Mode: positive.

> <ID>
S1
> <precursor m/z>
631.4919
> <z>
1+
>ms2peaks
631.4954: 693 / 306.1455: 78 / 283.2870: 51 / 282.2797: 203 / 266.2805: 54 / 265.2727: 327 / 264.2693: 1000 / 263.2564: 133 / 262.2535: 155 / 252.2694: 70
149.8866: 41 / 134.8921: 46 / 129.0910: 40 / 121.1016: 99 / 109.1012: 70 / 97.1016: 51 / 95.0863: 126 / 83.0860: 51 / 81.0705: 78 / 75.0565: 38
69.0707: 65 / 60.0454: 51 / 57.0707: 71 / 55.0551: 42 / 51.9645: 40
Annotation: Small ions: 121.1016 C9H13+, 109.1012 C8H13+, 97.1016 C7H13+, 95.0863 C7H11+, 83.0860 C6H11+, 81.0705 C6H9+, 69.0707 C5H9+, 57.0707 C4H9+. Retention 13.7 min.

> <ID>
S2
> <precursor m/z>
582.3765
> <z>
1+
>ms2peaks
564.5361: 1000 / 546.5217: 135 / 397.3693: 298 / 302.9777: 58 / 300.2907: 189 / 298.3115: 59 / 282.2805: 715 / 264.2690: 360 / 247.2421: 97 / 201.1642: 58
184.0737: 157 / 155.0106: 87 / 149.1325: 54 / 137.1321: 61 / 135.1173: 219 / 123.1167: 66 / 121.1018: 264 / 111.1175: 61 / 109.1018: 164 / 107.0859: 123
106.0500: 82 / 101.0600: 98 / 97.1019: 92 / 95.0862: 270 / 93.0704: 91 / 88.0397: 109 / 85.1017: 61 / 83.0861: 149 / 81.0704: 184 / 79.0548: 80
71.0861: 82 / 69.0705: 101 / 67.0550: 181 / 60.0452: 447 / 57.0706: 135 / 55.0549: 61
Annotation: Small ions: 135.1173 C10H15+, 121.1018 C9H13+, 111.1175 C8H15+, 109.1018 C8H13+, 107.0859 C8H11+, 106.0500 C3H8NO3+, 101.0600 C5H9O2+, 97.1019 C7H13+, 95.0862 C7H11+, 93.0704 C7H9+, 88.0397 C3H6NO2+, 85.1017 C6H13+, 83.0861 C6H11+, 81.0704 C6H9+, 79.0548 C6H7+, 71.0861 C5H11+, 69.0705 C5H9+, 67.0550 C5H7+, 60.0452 C2H6NO+, 57.0706 C4H9+, 55.0549 C4H7+. Retention 13.7 min.

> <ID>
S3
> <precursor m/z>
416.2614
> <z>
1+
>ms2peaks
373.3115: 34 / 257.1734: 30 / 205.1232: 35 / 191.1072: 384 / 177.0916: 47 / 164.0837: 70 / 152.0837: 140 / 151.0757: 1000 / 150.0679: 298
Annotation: Tentative formulas, best first: C19H39NNaO7+ 0.34; C25H38NO2S+ 0.25. Retention 13.7 min.

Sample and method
Source given for the study: cereal vinegar sediment (food)
Mass spectrometer: Q Exactive HF-X
Method: positive mode, HSS T3, Q Exactive HF-X
Material: cereal vinegar sediment
Extract: 80% methanol
Title: LC-MS raw data for cereal vinegar sediments
Keywords: cereal vinegar sediment, LC-MS
